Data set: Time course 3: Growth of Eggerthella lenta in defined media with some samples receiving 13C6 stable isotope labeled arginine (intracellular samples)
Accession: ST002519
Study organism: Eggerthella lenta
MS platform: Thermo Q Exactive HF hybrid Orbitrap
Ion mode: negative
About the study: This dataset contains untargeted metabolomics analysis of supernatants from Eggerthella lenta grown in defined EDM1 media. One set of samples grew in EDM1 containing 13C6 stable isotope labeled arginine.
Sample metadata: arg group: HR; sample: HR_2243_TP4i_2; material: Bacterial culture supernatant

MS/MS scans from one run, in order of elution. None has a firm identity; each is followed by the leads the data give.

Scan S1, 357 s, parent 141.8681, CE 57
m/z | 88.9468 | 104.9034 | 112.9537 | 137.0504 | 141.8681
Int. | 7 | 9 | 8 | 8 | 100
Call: Reads as inorganic or metal-containing ion. Confidence 0.65.

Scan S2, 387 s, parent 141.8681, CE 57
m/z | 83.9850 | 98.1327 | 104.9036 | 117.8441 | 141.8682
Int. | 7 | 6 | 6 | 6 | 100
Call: Reads as inorganic or metal-containing ion. Confidence 0.65.

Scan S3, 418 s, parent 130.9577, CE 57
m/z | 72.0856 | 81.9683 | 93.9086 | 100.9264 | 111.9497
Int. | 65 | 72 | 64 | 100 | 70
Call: Reads as inorganic or metal-containing ion. Confidence 0.65. The spectrum may be mixed.

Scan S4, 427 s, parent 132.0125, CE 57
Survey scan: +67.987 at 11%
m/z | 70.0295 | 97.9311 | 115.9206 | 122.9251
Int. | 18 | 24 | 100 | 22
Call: Reads as inorganic or metal-containing ion. Confidence 0.65.

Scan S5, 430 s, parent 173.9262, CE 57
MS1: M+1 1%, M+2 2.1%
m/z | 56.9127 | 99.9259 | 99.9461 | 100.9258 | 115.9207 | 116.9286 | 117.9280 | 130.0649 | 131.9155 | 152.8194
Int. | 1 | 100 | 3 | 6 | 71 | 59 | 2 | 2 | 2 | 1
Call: Reads as metal adduct ion. Confidence 0.86.

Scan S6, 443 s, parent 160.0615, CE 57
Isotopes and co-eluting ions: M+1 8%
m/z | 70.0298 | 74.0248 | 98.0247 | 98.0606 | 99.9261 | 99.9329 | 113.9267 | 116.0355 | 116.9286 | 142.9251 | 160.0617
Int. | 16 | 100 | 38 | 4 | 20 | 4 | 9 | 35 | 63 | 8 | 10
ann | C3H4NO- | C2H4NO2- | C4H4NO2- | C5H8NO- | - | - | - | C4H6NO3- | - | - | C6H10NO4- precursor
Call: [M-H]- of C6H11NO4; best candidate, uncertain: N-acetyl-threonine, CC(=O)NC(C(=O)O)C(C)O. Likely class: Carboxylic acids and derivatives. Confidence 0.53.
Ranked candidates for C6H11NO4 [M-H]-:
  N-acetyl-threonine, CC(=O)NC(C(=O)O)C(C)O 0.53
  3-hydroxybutyroyl glycine, CC(O)CC(=O)NCC(=O)O 0.05
  other 0.42

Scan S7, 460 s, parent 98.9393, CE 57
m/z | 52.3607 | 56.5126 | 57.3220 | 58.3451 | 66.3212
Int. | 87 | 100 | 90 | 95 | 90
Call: Reads as inorganic or metal-containing ion. A better scan would help confirm this. Confidence 0.78.

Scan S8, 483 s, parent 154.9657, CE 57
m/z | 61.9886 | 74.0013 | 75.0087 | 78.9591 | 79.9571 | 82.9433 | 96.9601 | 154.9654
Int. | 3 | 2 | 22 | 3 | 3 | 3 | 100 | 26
ann | - | - | C2H3O3- | - | - | - | HO4S- hydrogen sulfate | C2H3O6S- precursor
Call: [M-H]- of C2H4O6S, probably 2-(sulfooxy)acetic acid, O=C(O)COS(=O)(=O)O. Likely class: Organic sulfuric acids and derivatives. Confidence 0.79.
Ranked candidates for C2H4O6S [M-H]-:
  2-(sulfooxy)acetic acid, O=C(O)COS(=O)(=O)O 0.79
  other 0.21

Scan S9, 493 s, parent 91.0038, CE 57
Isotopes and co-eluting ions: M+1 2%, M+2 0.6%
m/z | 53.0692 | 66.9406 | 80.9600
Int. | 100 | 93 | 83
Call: Tentative composition C2H3O4-. Some main peaks are unassigned, so the spectrum may be mixed.

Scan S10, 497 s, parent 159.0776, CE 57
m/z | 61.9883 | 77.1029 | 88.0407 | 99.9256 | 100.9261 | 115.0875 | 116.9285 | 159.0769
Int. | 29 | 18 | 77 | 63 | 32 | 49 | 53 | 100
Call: Precursor loses CO2 to 115.0875.

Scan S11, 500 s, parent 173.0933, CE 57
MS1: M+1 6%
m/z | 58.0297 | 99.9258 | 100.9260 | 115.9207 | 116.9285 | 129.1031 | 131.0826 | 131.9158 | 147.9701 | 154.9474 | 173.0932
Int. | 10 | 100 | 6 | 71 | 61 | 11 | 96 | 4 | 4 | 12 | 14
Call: Composition C7H13N2O3-; not identified further. Some main peaks are unassigned, so the spectrum may be mixed.

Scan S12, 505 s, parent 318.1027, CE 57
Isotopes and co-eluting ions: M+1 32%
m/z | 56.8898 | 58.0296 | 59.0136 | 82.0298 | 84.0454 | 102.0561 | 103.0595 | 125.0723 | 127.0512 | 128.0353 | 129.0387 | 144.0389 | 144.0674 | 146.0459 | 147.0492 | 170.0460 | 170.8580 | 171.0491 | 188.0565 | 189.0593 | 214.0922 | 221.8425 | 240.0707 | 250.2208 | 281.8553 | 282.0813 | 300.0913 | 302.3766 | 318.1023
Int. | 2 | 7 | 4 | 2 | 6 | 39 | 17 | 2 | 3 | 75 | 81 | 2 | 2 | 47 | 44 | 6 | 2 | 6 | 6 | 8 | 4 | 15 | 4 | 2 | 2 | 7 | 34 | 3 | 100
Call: Composition C12H17N2O8-; not identified further. The selected precursor is its M+1 isotope peak.

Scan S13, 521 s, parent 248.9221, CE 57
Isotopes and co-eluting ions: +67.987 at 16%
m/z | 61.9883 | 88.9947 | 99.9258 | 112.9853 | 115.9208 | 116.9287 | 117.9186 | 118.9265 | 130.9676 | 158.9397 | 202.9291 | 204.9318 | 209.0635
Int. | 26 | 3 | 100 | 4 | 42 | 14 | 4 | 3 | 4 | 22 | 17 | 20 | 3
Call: Reads as inorganic or metal-containing ion. Confidence 0.80.

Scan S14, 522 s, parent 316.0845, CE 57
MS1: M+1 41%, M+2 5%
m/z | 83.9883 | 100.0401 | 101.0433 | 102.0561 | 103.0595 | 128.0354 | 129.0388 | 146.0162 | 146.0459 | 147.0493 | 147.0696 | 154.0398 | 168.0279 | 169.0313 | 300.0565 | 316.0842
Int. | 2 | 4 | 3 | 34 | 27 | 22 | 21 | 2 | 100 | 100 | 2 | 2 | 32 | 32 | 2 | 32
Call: Not annotated.

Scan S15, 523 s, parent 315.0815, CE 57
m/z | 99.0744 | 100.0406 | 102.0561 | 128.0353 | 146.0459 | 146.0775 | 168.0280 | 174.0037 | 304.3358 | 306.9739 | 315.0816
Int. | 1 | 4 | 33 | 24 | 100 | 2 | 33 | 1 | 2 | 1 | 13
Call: Not annotated.

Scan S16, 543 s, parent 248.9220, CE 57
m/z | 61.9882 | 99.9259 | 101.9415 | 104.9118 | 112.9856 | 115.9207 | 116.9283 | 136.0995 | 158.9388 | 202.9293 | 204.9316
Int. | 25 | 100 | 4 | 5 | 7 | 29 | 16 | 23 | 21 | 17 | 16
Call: Reads as inorganic or metal-containing ion. Confidence 0.80.
